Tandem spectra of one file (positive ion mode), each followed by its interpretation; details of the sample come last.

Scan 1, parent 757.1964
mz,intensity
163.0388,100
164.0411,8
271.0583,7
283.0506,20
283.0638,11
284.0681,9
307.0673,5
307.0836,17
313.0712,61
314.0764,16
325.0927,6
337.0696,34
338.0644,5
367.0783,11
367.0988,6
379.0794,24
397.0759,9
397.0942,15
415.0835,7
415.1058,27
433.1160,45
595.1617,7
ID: Likely formula C36H36O18 ([M+H]+, ion C36H37O18+). This scan alone may not settle the call. RT 0.2 min. Collision energy 20.
Annotated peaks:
- 163.0388: C9H7O3+
- 307.0673: C11H15O10+
- 313.0712: C17H13O6+
- 325.0927: C15H17O8+
- 337.0696: C19H13O6+
- 379.0794: C21H15O7+
- 397.0759: C17H17O11+
- 595.1617: C34H27O10+
Ranked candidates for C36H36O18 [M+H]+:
- O=C(C=Cc1ccc(O)c(O)c1)OCC1OC(OC2C(c3c(O)cc4oc(-c5ccc(O)cc5)cc(=O)c4c3O)OC(CO)C(O)C2O)C(O)C(O)C1O 0.10
- Isovitexin 7-O-(6'''-caffeoyl)-glucopyranoside, O=C(C=Cc1ccc(O)c(O)c1)OCC1OC(Oc2cc3oc(-c4ccc(O)cc4)cc(=O)c3c(O)c2C2OC(CO)C(O)C(O)C2O)C(O)C(O)C1O 0.07
- other 0.83

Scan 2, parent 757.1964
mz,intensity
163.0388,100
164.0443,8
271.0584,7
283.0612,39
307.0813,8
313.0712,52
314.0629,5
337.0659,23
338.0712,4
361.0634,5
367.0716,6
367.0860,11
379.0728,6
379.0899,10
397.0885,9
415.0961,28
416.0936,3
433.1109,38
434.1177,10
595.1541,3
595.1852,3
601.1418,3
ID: [M+H]+ of C36H36O18; a weak lead is O=C(C=Cc1ccc(O)c(O)c1)OCC1OC(OC2C(c3c(O)cc4oc(-c5ccc(O)cc5)cc(=O)c4c3O)OC(CO)C(O)C2O)C(O)C(O)C1O or something close to it. RT 0.2 min. Collision energy 20.
Annotated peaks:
- 163.0388: C9H7O3+
- 283.0612: C16H11O5+
- 307.0813: C15H15O7+
- 313.0712: C17H13O6+
- 367.0716: C9H19O15+
- 367.0860: C13H19O12+
- 379.0728: C10H19O15+
- 415.0961: C28H15O4+
- 433.1109: C21H21O10+
Ranked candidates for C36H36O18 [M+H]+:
- O=C(C=Cc1ccc(O)c(O)c1)OCC1OC(OC2C(c3c(O)cc4oc(-c5ccc(O)cc5)cc(=O)c4c3O)OC(CO)C(O)C2O)C(O)C(O)C1O 0.23
- Isovitexin 7-O-(6'''-caffeoyl)-glucopyranoside, O=C(C=Cc1ccc(O)c(O)c1)OCC1OC(Oc2cc3oc(-c4ccc(O)cc4)cc(=O)c3c(O)c2C2OC(CO)C(O)C(O)C2O)C(O)C(O)C1O 0.08
- other 0.69

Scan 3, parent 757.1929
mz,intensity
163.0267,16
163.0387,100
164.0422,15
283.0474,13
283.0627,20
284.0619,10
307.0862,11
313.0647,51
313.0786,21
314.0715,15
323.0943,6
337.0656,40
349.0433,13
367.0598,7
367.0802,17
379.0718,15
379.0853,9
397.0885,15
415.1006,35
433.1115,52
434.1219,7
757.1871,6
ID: Tentative composition C36H37O18+. This scan alone may not settle the call. RT 0.3 min. Collision energy 20.
Annotated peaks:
- 163.0387: C9H7O3+
- 307.0862: C8H19O12+
- 367.0802: C20H15O7+
- 379.0718: C10H19O15+
- 379.0853: C14H19O12+
- 415.1006: C21H19O9+
- 433.1115: C21H21O10+

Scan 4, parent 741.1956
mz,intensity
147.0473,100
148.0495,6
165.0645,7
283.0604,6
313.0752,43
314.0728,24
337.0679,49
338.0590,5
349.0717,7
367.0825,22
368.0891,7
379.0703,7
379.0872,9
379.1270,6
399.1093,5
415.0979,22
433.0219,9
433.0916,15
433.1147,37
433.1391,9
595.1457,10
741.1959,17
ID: Tentative composition C36H37O17+. RT 0.3 min. Collision energy 20.

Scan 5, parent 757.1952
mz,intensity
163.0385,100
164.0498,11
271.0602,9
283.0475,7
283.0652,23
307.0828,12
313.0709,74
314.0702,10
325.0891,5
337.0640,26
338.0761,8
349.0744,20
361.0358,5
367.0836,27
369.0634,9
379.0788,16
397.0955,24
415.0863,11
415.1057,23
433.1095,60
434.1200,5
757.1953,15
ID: Tentative composition C36H37O18+. This scan alone may not settle the call. RT 0.3 min. Collision energy 20.
Annotated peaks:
- 163.0385: C9H7O3+
- 271.0602: C15H11O5+
- 283.0652: C9H15O10+
- 307.0828: C15H15O7+
- 313.0709: C17H13O6+
- 415.0863: C17H19O12+
- 757.1953: C36H37O18+ (precursor)

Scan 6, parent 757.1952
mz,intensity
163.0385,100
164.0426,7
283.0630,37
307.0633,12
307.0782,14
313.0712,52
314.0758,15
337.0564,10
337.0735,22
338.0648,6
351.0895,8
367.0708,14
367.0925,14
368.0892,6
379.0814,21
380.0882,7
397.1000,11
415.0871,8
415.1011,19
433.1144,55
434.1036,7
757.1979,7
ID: [M+H]+ of C36H36O18; a weak lead is O=C(C=Cc1ccc(O)c(O)c1)OCC1OC(OC2C(c3c(O)cc4oc(-c5ccc(O)cc5)cc(=O)c4c3O)OC(CO)C(O)C2O)C(O)C(O)C1O or something close to it. RT 0.3 min. Collision energy 20.
Annotated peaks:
- 163.0385: C9H7O3+
- 313.0712: C17H13O6+
- 337.0564: C15H13O9+
- 367.0708: C9H19O15+
- 379.0814: C21H15O7+
- 415.0871: C17H19O12+
- 415.1011: C21H19O9+
- 433.1144: C21H21O10+
- 757.1979: C36H37O18+ (precursor)
Ranked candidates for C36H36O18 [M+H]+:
- O=C(C=Cc1ccc(O)c(O)c1)OCC1OC(OC2C(c3c(O)cc4oc(-c5ccc(O)cc5)cc(=O)c4c3O)OC(CO)C(O)C2O)C(O)C(O)C1O 0.23
- Isovitexin 7-O-(6'''-caffeoyl)-glucopyranoside, O=C(C=Cc1ccc(O)c(O)c1)OCC1OC(Oc2cc3oc(-c4ccc(O)cc4)cc(=O)c3c(O)c2C2OC(CO)C(O)C(O)C2O)C(O)C(O)C1O 0.08
- other 0.69

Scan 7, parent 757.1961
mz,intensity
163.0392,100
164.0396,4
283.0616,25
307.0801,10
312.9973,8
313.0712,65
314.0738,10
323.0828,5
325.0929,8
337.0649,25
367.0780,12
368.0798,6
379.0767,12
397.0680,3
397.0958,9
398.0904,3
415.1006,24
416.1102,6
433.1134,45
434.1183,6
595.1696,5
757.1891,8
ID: [M+H]+ of C36H36O18; a weak lead is O=C(C=Cc1ccc(O)c(O)c1)OCC1OC(OC2C(c3c(O)cc4oc(-c5ccc(O)cc5)cc(=O)c4c3O)OC(CO)C(O)C2O)C(O)C(O)C1O or something close to it. RT 0.3 min. Collision energy 20.
Annotated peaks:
- 163.0392: C9H7O3+
- 307.0801: C15H15O7+
- 313.0712: C17H13O6+
- 323.0828: C8H19O13+
- 325.0929: C15H17O8+
- 397.0958: C14H21O13+
- 415.1006: C21H19O9+
- 433.1134: C21H21O10+
- 757.1891: C36H37O18+ (precursor)
Ranked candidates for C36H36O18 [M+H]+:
- O=C(C=Cc1ccc(O)c(O)c1)OCC1OC(OC2C(c3c(O)cc4oc(-c5ccc(O)cc5)cc(=O)c4c3O)OC(CO)C(O)C2O)C(O)C(O)C1O 0.23
- Isovitexin 7-O-(6'''-caffeoyl)-glucopyranoside, O=C(C=Cc1ccc(O)c(O)c1)OCC1OC(Oc2cc3oc(-c4ccc(O)cc4)cc(=O)c3c(O)c2C2OC(CO)C(O)C(O)C2O)C(O)C(O)C1O 0.08
- other 0.69

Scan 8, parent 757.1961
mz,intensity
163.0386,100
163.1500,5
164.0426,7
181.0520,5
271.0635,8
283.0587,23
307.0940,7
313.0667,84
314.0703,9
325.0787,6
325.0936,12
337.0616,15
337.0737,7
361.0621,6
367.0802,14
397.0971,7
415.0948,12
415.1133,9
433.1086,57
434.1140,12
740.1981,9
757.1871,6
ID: [M+H]+ of C36H36O18; a weak lead is O=C(C=Cc1ccc(O)c(O)c1)OCC1OC(OC2C(c3c(O)cc4oc(-c5ccc(O)cc5)cc(=O)c4c3O)OC(CO)C(O)C2O)C(O)C(O)C1O or something close to it. RT 0.3 min. Collision energy 20.

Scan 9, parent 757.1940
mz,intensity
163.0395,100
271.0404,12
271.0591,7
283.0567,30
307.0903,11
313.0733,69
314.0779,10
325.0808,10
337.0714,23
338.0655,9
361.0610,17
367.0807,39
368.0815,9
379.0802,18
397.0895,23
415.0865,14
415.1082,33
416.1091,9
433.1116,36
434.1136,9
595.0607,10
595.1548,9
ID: [M+H]+ of C36H36O18; a weak lead is O=C(C=Cc1ccc(O)c(O)c1)OCC1OC(OC2C(c3c(O)cc4oc(-c5ccc(O)cc5)cc(=O)c4c3O)OC(CO)C(O)C2O)C(O)C(O)C1O or something close to it. Likely class: Flavonoids. RT 0.3 min. Collision energy 20.
Annotated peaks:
- 163.0395: C9H7O3+
- 271.0591: C15H11O5+
- 337.0714: C19H13O6+
- 361.0610: C10H17O14+
- 367.0807: C20H15O7+
- 379.0802: C21H15O7+
- 415.0865: C17H19O12+
- 415.1082: C14H23O14+
- 433.1116: C21H21O10+
Ranked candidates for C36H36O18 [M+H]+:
- O=C(C=Cc1ccc(O)c(O)c1)OCC1OC(OC2C(c3c(O)cc4oc(-c5ccc(O)cc5)cc(=O)c4c3O)OC(CO)C(O)C2O)C(O)C(O)C1O 0.23
- Isovitexin 7-O-(6'''-caffeoyl)-glucopyranoside, O=C(C=Cc1ccc(O)c(O)c1)OCC1OC(Oc2cc3oc(-c4ccc(O)cc4)cc(=O)c3c(O)c2C2OC(CO)C(O)C(O)C2O)C(O)C(O)C1O 0.08
- other 0.69

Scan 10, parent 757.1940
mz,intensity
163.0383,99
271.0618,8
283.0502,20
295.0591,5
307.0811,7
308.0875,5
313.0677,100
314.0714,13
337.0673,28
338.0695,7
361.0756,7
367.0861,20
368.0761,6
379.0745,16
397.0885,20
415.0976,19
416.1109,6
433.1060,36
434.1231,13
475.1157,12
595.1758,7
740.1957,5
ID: Tentative composition C36H37O18+. This scan alone may not settle the call. RT 0.3 min. Collision energy 20.

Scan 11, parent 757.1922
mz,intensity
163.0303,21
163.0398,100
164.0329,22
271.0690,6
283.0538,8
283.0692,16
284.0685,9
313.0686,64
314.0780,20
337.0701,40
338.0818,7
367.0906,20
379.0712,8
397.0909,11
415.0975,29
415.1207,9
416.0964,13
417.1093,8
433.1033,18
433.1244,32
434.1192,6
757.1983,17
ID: Likely formula C36H36O18 ([M+H]+, ion C36H37O18+). This scan alone may not settle the call. RT 0.3 min. Collision energy 20.
Annotated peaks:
- 163.0398: C9H7O3+
- 314.0780: C17H14O6+•
- 337.0701: C19H13O6+
- 379.0712: C10H19O15+
- 397.0909: C21H17O8+
- 415.0975: C28H15O4+
- 416.0964: C17H20O12+•
- 757.1983: C36H37O18+ (precursor)
Ranked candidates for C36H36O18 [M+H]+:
- O=C(C=Cc1ccc(O)c(O)c1)OCC1OC(OC2C(c3c(O)cc4oc(-c5ccc(O)cc5)cc(=O)c4c3O)OC(CO)C(O)C2O)C(O)C(O)C1O 0.10
- Isovitexin 7-O-(6'''-caffeoyl)-glucopyranoside, O=C(C=Cc1ccc(O)c(O)c1)OCC1OC(Oc2cc3oc(-c4ccc(O)cc4)cc(=O)c3c(O)c2C2OC(CO)C(O)C(O)C2O)C(O)C(O)C1O 0.07
- other 0.83

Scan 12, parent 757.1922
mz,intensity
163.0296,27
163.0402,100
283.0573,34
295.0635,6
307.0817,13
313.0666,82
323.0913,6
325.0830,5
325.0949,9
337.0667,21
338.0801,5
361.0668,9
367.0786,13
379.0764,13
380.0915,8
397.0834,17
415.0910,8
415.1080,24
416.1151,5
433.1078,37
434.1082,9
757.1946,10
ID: Tentative composition C36H37O18+. This scan alone may not settle the call. RT 0.3 min. Collision energy 20.

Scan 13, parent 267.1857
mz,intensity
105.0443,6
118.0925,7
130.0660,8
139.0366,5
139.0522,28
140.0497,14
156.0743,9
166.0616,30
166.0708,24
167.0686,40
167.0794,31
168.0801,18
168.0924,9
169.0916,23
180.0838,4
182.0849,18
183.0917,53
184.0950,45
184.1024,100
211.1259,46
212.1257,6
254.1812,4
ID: Ion formula C18H23N2+; adduct and structure open. This scan alone may not settle the call. Much of the strong signal is not assigned to this ion. RT 0.8 min. Collision energy 20.

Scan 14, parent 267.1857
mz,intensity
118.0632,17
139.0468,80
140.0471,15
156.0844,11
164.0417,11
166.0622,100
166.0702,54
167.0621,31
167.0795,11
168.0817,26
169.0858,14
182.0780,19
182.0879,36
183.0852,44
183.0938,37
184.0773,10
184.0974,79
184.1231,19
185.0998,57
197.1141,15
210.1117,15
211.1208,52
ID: Ion formula C18H23N2+; adduct and structure open. This scan alone may not settle the call. Much of the strong signal is not assigned to this ion. RT 0.8 min. Collision energy 20.

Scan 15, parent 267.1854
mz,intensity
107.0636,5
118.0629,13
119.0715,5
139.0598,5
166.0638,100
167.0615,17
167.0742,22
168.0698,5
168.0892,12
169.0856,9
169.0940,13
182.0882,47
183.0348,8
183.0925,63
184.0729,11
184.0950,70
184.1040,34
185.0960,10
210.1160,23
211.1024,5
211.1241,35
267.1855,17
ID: Ion formula C18H23N2+; adduct and structure open. This scan alone may not settle the call. RT 0.8 min. Collision energy 20.

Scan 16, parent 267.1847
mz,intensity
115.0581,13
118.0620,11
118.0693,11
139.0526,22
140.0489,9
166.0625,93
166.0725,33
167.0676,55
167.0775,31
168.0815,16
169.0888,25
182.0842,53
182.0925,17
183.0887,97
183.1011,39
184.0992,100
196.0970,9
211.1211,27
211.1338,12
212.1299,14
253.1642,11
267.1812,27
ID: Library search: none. No formula scored well. Low-mass fragments fit 168.0815 C12H10N+. RT 0.8 min. Collision energy 20.

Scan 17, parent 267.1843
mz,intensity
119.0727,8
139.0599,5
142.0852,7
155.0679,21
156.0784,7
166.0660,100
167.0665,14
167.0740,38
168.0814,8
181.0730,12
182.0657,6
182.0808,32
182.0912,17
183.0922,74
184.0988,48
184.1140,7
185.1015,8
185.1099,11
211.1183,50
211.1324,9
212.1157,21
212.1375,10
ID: Likely formula C18H22N2 ([M+H]+, ion C18H23N2+). This scan alone may not settle the call. RT 0.8 min. Collision energy 20.
Annotated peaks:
- 166.0660: C12H8N+
- 168.0814: C12H10N+
- 183.0922: C12H11N2+
- 184.0988: C12H12N2+•

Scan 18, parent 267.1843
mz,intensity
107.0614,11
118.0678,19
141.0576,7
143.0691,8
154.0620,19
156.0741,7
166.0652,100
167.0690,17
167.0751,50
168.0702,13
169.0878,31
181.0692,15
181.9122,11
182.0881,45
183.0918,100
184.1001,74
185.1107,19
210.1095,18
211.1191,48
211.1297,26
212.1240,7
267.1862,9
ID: Ion formula C18H23N2+; adduct and structure open. This scan alone may not settle the call. RT 0.8 min. Collision energy 20.

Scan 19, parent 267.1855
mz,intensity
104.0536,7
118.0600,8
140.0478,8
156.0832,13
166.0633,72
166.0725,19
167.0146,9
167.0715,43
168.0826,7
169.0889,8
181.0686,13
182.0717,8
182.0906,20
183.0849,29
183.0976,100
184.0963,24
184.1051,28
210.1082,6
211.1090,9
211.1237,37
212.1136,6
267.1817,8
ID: Ion formula C18H23N2+; adduct and structure open. This scan alone may not settle the call. Much of the strong signal is not assigned to this ion. RT 0.8 min. Collision energy 20.

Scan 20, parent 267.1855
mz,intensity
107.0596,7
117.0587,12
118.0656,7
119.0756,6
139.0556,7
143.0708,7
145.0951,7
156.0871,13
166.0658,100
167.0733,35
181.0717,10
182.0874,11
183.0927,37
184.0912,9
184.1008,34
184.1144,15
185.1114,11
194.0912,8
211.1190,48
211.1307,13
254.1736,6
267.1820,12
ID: Likely formula C18H22N2 ([M+H]+, ion C18H23N2+). This scan alone may not settle the call. RT 0.8 min. Collision energy 20.
Annotated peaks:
- 107.0596: C6H7N2+
- 118.0656: C8H8N+
- 166.0658: C12H8N+
- 167.0733: C12H9N+•
- 183.0927: C12H11N2+

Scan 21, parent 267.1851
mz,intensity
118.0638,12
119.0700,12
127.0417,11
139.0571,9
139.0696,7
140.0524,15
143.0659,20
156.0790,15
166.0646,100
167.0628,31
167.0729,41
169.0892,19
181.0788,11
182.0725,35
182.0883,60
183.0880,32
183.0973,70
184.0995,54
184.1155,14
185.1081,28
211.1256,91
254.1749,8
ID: Ion formula C18H23N2+; adduct and structure open. This scan alone may not settle the call. Much of the strong signal is not assigned to this ion. RT 0.8 min. Collision energy 20.

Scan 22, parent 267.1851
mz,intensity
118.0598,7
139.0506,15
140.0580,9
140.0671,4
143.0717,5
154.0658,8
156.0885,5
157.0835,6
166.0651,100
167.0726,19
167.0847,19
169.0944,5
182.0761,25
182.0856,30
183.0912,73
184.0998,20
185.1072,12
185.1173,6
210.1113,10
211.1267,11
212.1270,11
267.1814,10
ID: Likely formula C18H22N2 ([M+H]+, ion C18H23N2+). RT 0.8 min. Collision energy 20.
Annotated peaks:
- 154.0658: C11H8N+
- 166.0651: C12H8N+
- 167.0726: C12H9N+•
- 167.0847: C13H11+
- 183.0912: C12H11N2+
- 184.0998: C12H12N2+•
- 185.1072: C12H13N2+

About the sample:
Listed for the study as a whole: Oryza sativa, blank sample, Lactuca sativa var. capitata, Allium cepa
Acquired on: Waters Xevo G2 Q-Tof
Sample metadata: organism: Cucumis melo; growth med: soil (promix and vermiculite); cultivar: Katsura ooshirouri; tissue: leaf, stem
Dataset: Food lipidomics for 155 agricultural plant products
